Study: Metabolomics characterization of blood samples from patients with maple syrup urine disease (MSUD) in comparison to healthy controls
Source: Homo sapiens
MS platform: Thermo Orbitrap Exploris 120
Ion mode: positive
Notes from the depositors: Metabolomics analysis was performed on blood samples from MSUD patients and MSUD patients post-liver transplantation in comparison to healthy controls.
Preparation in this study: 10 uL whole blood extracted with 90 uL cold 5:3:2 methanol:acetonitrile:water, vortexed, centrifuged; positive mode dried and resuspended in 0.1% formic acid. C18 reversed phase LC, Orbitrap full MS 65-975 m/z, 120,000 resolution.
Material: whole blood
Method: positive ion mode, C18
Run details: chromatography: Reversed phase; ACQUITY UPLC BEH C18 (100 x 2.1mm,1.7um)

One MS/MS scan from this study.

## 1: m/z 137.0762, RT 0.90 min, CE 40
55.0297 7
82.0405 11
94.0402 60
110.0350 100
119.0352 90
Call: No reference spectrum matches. No confident formula. The spectrum may be mixed.
